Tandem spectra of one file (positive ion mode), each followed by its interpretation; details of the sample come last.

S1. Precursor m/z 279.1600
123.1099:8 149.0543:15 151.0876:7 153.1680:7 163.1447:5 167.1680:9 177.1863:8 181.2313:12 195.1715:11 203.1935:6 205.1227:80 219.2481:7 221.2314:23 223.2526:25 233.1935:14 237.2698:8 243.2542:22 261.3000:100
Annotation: Composition C16H23O4+; not identified further. A better scan would help confirm this. Some main peaks are unassigned, so the spectrum may be mixed. RT 12.4 min.

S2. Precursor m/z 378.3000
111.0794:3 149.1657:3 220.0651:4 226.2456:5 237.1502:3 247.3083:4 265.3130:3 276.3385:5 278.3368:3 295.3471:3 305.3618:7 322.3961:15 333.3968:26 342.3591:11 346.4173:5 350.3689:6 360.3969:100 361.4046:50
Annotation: Best ion formula, uncertain: C23H40NO3+. RT 12.7 min.

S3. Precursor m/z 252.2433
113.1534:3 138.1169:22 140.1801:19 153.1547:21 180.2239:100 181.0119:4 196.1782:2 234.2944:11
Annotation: Composition C15H30N3+; not identified further. A better scan would help confirm this. Some main peaks are unassigned, so the spectrum may be mixed. RT 12.8 min.

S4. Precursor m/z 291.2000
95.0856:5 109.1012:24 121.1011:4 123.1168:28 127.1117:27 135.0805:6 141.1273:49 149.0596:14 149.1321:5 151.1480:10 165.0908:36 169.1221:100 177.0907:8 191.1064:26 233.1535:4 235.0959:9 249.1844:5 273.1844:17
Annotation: No confident formula. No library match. RT 13.1 min.

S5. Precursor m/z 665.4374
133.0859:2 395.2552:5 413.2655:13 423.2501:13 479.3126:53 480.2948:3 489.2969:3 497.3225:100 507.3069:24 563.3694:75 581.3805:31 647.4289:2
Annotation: Ranked ion formulas (unconfirmed): C34H66O10P+ (96% of fragment height); C41H61O7+ (94% of fragment height); C36H61N2O9+ (100% of fragment height). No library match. RT 13.7 min.

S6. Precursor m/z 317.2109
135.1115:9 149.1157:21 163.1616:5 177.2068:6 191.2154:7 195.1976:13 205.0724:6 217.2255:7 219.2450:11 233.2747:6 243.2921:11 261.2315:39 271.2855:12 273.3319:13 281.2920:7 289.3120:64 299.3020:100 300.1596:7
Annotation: Composition C20H29O3+; not identified further. A better scan would help confirm this. Some main peaks are unassigned, so the spectrum may be mixed. RT 13.8 min.

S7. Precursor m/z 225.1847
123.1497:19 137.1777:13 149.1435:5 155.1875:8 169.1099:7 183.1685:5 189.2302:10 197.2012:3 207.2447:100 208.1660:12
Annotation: Composition C14H25O2+; not identified further. A better scan would help confirm this. Some main peaks are unassigned, so the spectrum may be mixed. RT 13.8 min.

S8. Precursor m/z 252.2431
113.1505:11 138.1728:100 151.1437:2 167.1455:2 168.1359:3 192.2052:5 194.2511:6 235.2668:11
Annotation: Composition C15H30N3+; not identified further. A better scan would help confirm this. Some main peaks are unassigned, so the spectrum may be mixed. RT 13.9 min.

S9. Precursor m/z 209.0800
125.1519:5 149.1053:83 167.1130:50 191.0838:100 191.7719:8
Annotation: Composition C11H13O4+; not identified further. A better scan would help confirm this. Some main peaks are unassigned, so the spectrum may be mixed. RT 14.6 min.

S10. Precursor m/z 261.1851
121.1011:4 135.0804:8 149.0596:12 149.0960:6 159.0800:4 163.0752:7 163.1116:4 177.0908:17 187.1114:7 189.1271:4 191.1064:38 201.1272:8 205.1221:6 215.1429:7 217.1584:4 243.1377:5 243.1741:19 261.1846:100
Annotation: Neutral losses: H2O to 243.1741, C2H6O to 215.1429, C4H8 to 205.1221. C17H25O2+; most likely C17H24O2 as [M+H]+. No structure assigned. RT 14.6 min.

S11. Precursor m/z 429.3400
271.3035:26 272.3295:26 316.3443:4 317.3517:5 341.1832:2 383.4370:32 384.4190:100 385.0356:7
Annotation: Best ion formula, uncertain: C24H46NO5+. The selected precursor is its M+1 isotope peak. RT 15.5 min.

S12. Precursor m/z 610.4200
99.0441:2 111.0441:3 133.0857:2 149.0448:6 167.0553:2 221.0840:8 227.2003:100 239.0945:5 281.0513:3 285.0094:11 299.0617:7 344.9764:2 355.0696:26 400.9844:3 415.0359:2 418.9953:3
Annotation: Reads as siloxane background ion. RT 15.8 min.

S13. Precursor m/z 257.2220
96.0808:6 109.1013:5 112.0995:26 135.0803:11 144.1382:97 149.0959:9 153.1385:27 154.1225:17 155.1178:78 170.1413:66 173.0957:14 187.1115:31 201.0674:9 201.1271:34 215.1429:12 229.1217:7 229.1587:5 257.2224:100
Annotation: Low-mass fragments fit 153.1385 C9H17N2+, 109.1013 C8H13+, 96.0808 C6H10N+. Ranked ion formulas (unconfirmed): C14H29N2O2+ (63% of fragment height). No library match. RT 17.2 min.

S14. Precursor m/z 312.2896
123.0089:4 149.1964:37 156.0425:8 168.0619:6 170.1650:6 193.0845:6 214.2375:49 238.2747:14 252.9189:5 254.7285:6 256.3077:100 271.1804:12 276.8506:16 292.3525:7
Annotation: Best ion formula, uncertain: C19H38NO2+. Some main peaks are unassigned, so the spectrum may be mixed. RT 17.3 min.

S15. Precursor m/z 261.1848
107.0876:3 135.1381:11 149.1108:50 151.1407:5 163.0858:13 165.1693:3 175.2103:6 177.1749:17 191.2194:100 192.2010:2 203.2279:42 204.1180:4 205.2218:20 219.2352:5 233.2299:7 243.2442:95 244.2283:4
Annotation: Composition C17H25O2+; not identified further. A better scan would help confirm this. Some main peaks are unassigned, so the spectrum may be mixed. RT 18.0 min.

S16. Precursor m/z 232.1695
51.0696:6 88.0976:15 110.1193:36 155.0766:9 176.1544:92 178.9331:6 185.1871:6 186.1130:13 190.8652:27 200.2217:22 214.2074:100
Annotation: Best ion formula, uncertain: C15H22NO+. RT 18.3 min.

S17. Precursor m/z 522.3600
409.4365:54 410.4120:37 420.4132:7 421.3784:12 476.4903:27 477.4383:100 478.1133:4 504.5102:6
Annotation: Best ion formula, uncertain: C30H51NO4P+. The selected precursor is its M+2 isotope peak. RT 19.2 min.

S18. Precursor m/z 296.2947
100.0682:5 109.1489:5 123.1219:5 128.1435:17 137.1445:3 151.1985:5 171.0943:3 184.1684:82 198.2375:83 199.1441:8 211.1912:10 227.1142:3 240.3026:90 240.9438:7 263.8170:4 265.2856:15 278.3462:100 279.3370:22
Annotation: Composition C19H38NO+; not identified further. A better scan would help confirm this. Some main peaks are unassigned, so the spectrum may be mixed. RT 19.5 min.

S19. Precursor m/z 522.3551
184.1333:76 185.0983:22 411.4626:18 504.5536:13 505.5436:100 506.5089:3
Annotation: Best ion formula, uncertain: C26H53NO7P+. Some main peaks are unassigned, so the spectrum may be mixed. RT 20.2 min.

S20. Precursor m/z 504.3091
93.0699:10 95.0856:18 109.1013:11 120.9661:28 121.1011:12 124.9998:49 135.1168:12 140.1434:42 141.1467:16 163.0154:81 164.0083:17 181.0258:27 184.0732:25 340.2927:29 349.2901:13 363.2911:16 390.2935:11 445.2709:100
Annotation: Neutral losses: C2H8NO4P to 363.2911. Best ion formula, uncertain: C25H47NO7P+. Class: Glycerophospholipids. A better scan would help confirm this. RT 20.6 min.

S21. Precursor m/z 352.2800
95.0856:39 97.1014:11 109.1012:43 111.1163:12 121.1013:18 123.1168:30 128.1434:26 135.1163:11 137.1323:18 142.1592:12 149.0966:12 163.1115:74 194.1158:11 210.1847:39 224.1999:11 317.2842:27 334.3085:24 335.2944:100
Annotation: Low-mass fragments fit 123.1168 C9H15+, 109.1012 C8H13+, 95.0856 C7H11+. No confident formula. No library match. RT 20.8 min.

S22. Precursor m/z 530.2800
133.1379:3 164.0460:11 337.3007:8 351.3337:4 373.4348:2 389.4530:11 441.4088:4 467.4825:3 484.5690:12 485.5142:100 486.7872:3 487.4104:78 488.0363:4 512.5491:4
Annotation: Composition C24H46NNaO8P+; not identified further. A better scan would help confirm this. Some main peaks are unassigned, so the spectrum may be mixed. RT 21.5 min.

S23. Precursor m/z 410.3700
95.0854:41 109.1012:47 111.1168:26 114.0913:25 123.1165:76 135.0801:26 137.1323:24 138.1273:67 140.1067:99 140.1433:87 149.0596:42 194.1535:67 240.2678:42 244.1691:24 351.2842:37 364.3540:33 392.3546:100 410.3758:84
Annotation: Low-mass fragments fit 140.1433 C9H18N+, 138.1273 C9H16N+, 123.1165 C9H15+. No confident formula. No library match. RT 21.7 min.

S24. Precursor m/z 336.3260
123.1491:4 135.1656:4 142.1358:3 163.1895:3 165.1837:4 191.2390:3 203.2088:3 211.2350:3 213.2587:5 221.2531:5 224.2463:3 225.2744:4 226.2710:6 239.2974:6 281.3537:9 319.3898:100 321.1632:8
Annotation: Best ion formula, uncertain: C22H42NO+. A better scan would help confirm this. Some main peaks are unassigned, so the spectrum may be mixed. RT 21.8 min.

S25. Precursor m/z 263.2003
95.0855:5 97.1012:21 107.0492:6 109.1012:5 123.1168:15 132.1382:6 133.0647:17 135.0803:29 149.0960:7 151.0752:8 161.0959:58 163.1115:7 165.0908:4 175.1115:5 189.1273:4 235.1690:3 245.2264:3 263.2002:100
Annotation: C17H27O2+; most likely C17H26O2 as [M+H]+. No structure assigned. RT 22.0 min.

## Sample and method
Source: Homo sapiens
Acquired on: LTQ Orbitrap Velos
Study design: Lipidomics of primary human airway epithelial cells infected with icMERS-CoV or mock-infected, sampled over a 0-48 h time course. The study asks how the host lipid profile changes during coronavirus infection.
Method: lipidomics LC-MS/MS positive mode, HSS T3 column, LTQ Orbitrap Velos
Time: 24 h
Material: primary human airway epithelial cells
Treatment: mock infection
Project: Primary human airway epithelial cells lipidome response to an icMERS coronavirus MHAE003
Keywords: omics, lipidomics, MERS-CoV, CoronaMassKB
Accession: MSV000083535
